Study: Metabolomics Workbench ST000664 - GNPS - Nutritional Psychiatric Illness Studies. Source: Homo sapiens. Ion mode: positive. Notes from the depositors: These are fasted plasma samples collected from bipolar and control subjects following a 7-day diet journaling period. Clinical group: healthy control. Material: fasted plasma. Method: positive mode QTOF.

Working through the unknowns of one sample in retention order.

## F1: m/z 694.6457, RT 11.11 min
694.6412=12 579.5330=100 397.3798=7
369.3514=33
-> The ion is C47H84NO2+. This scan alone may not settle the call.

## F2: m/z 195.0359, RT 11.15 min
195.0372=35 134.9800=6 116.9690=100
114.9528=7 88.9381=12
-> Reads as inorganic or metal-containing ion. Estimated probability 0.80.

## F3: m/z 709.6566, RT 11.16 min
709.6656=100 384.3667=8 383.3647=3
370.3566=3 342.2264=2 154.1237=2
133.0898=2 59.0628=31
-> Tentative composition C47H85N2O2+. This ion alone may not settle the call.

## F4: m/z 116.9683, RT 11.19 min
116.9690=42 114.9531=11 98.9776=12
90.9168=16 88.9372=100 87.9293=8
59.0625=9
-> Reads as inorganic or metal-containing ion. Estimated probability 0.80.

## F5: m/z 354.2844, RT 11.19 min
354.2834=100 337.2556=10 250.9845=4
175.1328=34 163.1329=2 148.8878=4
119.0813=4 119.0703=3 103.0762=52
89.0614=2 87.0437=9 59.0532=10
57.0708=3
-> [M+NH4]+ of C17H36O6; a weak lead is CCCCOCCOCCOCOCCOCCOCCCC or something close to it. Class: Organooxygen compounds. Estimated probability 0.50.
Peak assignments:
354.2834 C17H40NO6+ precursor
175.1328 C9H19O3+
163.1329 C8H19O3+
119.0703 C5H11O3+
103.0762 C5H11O2+
87.0437 C4H7O2+
57.0708 C4H9+
Candidates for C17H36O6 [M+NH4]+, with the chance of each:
CCCCOCCOCCOCOCCOCCOCCCC, p=39%
not listed, p=61%

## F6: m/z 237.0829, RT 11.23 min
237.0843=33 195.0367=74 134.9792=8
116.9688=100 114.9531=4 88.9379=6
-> Likely calcium adduct ion: CaC8H21O3S+. Estimated probability 0.93.

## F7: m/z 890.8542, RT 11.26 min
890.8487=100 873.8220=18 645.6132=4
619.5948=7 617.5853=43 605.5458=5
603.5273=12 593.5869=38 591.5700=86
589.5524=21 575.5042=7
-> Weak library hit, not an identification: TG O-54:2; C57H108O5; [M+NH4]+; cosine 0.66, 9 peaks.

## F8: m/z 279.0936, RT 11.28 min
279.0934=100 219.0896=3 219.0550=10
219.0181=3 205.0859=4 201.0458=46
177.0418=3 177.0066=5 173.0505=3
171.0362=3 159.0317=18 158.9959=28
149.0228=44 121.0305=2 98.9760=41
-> [M+H]+ of C18H15OP: Triphenylphosphine oxide, O=P(c1ccccc1)(c1ccccc1)c1ccccc1, or an isomer much like it.
